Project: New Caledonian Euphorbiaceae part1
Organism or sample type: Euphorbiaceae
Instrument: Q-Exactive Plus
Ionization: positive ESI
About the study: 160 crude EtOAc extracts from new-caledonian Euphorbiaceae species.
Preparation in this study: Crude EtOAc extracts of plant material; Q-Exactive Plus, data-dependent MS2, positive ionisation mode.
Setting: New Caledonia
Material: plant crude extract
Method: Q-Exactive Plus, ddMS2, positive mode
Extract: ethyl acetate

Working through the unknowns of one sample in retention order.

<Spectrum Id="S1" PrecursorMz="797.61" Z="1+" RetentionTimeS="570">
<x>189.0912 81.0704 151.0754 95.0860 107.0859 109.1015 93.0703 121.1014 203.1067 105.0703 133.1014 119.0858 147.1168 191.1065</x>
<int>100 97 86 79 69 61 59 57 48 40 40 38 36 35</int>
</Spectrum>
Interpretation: Fragments with one fitting formula: 151.0754 C9H11O2+, 147.1168 C11H15+, 119.0858 C9H11+, 109.1015 C8H13+, 107.0859 C8H11+, 105.0703 C8H9+, 95.0860 C7H11+, 93.0703 C7H9+, 81.0704 C6H9+.

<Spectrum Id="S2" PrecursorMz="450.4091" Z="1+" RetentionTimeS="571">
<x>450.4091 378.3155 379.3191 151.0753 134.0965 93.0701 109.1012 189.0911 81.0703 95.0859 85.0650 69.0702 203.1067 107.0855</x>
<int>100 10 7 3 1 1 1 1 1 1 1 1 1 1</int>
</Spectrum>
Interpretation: Fragments with one fitting formula: 134.0965 C9H12N+, 109.1012 C8H13+, 107.0855 C8H11+, 95.0859 C7H11+, 93.0701 C7H9+, 85.0650 C5H9O+, 81.0703 C6H9+, 69.0702 C5H9+.

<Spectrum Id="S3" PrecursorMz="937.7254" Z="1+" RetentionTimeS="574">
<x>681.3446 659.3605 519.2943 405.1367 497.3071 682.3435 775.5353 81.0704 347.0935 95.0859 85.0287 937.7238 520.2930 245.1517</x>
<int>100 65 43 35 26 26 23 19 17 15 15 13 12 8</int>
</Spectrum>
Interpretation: Fragments with one fitting formula: 95.0859 C7H11+, 85.0287 C4H5O2+, 81.0704 C6H9+.

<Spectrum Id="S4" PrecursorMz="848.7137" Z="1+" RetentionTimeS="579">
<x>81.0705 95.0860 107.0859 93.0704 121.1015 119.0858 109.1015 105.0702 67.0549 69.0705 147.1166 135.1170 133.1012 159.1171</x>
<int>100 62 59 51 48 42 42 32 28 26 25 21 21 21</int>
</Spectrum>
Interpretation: Fragments with one fitting formula: 159.1171 C12H15+, 147.1166 C11H15+, 119.0858 C9H11+, 109.1015 C8H13+, 107.0859 C8H11+, 105.0702 C8H9+, 95.0860 C7H11+, 93.0704 C7H9+.

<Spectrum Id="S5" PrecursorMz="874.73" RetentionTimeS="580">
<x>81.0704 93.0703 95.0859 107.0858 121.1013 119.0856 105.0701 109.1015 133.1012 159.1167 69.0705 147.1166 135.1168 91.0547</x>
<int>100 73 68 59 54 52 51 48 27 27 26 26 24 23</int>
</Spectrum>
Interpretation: Fragments with one fitting formula: 159.1167 C12H15+, 147.1166 C11H15+, 119.0856 C9H11+, 109.1015 C8H13+, 107.0858 C8H11+, 105.0701 C8H9+, 95.0859 C7H11+, 93.0703 C7H9+, 91.0547 C7H7+, 81.0704 C6H9+. Possible markers: 91.0547 (benzyl or tropylium).

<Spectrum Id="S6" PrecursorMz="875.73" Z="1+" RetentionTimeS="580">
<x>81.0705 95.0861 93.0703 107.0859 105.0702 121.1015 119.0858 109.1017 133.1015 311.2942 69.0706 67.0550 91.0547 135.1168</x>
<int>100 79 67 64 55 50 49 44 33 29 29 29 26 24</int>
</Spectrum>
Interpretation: Fragments with one fitting formula: 119.0858 C9H11+, 109.1017 C8H13+, 107.0859 C8H11+, 105.0702 C8H9+, 95.0861 C7H11+, 93.0703 C7H9+, 91.0547 C7H7+. Possible markers: 91.0547 (benzyl or tropylium).

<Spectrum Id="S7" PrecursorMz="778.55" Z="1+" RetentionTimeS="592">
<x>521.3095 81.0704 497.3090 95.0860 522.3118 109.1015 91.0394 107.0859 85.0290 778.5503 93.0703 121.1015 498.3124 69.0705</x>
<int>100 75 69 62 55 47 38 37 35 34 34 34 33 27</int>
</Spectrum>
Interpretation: Fragments with one fitting formula: 109.1015 C8H13+, 107.0859 C8H11+, 95.0860 C7H11+, 93.0703 C7H9+, 91.0394 C3H7O3+, 81.0704 C6H9+.

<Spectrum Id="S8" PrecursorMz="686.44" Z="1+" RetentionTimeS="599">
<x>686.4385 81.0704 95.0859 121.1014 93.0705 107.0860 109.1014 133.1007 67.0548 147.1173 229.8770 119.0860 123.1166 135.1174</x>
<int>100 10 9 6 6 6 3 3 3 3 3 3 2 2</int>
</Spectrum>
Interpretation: Fragments with one fitting formula: 147.1173 C11H15+, 123.1166 C9H15+, 119.0860 C9H11+, 109.1014 C8H13+, 107.0860 C8H11+, 95.0859 C7H11+, 81.0704 C6H9+.

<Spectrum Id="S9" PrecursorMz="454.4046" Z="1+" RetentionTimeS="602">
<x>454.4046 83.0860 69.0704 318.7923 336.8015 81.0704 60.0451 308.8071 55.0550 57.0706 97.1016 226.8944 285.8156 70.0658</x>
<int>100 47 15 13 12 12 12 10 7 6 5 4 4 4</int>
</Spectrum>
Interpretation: Fragments with one fitting formula: 97.1016 C7H13+, 83.0860 C6H11+, 81.0704 C6H9+.

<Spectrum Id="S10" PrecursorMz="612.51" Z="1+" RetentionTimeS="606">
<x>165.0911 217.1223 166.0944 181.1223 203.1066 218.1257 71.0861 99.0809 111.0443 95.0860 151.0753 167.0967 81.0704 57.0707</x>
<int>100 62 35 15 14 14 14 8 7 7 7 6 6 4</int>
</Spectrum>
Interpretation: Fragments with one fitting formula: 165.0911 C10H13O2+, 111.0443 C6H7O2+, 99.0809 C6H11O+, 95.0860 C7H11+, 81.0704 C6H9+.

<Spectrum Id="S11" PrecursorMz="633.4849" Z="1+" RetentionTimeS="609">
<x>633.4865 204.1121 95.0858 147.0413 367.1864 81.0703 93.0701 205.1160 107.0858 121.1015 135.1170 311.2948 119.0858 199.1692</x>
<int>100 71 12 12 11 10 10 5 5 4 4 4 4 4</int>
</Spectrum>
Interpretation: Fragments with one fitting formula: 119.0858 C9H11+, 107.0858 C8H11+, 95.0858 C7H11+, 93.0701 C7H9+, 81.0703 C6H9+.

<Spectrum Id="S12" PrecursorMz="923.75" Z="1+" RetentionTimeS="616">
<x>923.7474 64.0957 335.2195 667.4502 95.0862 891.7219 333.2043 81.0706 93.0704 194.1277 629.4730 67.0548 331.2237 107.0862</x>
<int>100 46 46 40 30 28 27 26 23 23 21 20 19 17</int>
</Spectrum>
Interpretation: Fragments with one fitting formula: 93.0704 C7H9+.

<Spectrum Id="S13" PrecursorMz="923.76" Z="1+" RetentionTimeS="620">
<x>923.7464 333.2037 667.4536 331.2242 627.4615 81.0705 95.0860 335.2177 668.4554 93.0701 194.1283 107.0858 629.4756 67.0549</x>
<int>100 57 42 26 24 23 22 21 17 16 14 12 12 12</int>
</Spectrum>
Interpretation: Fragments with one fitting formula: 107.0858 C8H11+, 95.0860 C7H11+, 93.0701 C7H9+.

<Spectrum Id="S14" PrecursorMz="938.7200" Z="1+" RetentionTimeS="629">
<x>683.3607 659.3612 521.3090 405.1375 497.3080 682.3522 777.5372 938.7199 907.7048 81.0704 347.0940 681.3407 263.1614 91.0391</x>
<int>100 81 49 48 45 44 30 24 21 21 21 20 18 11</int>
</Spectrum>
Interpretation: Fragments with one fitting formula: 91.0391 C3H7O3+, 81.0704 C6H9+.

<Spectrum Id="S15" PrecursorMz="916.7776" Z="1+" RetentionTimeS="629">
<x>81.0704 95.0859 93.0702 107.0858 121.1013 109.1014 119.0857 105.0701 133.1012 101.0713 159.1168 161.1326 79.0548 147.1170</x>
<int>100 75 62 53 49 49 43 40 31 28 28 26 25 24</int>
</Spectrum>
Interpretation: Fragments with one fitting formula: 161.1326 C12H17+, 159.1168 C12H15+, 147.1170 C11H15+, 119.0857 C9H11+, 109.1014 C8H13+, 107.0858 C8H11+, 105.0701 C8H9+, 101.0713 C4H9N2O+, 95.0859 C7H11+, 93.0702 C7H9+, 81.0704 C6H9+.

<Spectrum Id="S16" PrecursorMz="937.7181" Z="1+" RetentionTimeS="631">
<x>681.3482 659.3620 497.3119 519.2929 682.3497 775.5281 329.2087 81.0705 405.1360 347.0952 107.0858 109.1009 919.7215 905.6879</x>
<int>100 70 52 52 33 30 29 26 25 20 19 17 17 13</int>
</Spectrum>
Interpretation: Fragments with one fitting formula: 109.1009 C8H13+, 107.0858 C8H11+.

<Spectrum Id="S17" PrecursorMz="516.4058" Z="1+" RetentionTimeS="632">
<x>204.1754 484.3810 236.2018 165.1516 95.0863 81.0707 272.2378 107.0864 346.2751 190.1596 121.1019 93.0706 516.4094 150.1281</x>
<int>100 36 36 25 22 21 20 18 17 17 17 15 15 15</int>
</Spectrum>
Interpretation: Fragments with one fitting formula: 150.1281 C10H16N+.

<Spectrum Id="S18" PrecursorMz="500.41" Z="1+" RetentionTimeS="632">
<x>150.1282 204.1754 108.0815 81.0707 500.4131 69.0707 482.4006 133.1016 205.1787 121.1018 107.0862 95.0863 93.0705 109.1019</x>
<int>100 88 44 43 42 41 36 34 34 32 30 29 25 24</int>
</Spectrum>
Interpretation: Fragments with one fitting formula: 150.1282 C10H16N+.

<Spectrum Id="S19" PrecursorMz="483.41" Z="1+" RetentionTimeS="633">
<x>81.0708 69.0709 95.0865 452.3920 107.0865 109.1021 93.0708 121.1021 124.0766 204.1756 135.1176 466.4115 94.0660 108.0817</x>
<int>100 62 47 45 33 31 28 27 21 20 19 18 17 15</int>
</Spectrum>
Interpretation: Not annotated.

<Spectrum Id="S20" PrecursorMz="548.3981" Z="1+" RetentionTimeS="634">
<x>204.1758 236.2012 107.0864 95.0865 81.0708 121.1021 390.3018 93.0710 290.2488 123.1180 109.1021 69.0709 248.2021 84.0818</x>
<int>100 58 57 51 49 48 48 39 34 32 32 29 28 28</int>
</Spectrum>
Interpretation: Unassigned.

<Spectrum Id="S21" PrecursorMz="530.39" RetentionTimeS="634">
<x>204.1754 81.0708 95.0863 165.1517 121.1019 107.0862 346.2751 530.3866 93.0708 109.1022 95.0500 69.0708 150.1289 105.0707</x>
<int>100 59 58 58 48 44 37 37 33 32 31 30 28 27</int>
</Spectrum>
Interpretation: Unknown.

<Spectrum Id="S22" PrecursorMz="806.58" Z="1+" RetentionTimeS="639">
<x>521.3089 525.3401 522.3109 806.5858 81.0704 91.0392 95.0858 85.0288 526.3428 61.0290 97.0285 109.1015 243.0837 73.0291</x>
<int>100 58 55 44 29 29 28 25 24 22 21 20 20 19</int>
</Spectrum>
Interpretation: Fragments with one fitting formula: 109.1015 C8H13+, 97.0285 C5H5O2+, 95.0858 C7H11+, 91.0392 C3H7O3+, 85.0288 C4H5O2+, 81.0704 C6H9+.

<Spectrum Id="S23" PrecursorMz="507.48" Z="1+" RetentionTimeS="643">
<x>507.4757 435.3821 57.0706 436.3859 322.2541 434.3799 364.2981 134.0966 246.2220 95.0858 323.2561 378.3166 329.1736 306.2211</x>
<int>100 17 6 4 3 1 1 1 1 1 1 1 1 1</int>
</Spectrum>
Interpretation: Fragments with one fitting formula: 134.0966 C9H12N+, 95.0858 C7H11+.

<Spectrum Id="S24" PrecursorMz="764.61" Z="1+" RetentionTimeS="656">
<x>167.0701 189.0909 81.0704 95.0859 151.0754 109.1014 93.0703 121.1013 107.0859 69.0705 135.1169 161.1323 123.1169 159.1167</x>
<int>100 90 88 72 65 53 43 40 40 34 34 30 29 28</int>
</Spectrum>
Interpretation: Fragments with one fitting formula: 161.1323 C12H17+, 159.1167 C12H15+, 151.0754 C9H11O2+, 123.1169 C9H15+, 109.1014 C8H13+, 107.0859 C8H11+, 95.0859 C7H11+, 93.0703 C7H9+, 81.0704 C6H9+.

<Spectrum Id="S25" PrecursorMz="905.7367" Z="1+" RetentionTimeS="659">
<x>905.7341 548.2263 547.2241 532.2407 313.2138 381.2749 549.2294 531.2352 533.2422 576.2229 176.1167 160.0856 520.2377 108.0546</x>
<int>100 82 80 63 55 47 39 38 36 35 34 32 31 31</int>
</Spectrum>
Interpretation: Unknown.

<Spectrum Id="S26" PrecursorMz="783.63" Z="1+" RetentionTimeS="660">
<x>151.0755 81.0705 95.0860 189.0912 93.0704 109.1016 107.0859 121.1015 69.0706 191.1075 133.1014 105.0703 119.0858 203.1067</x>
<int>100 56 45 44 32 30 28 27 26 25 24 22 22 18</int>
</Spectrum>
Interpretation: Fragments with one fitting formula: 151.0755 C9H11O2+, 119.0858 C9H11+, 109.1016 C8H13+, 107.0859 C8H11+, 105.0703 C8H9+, 95.0860 C7H11+, 93.0704 C7H9+.
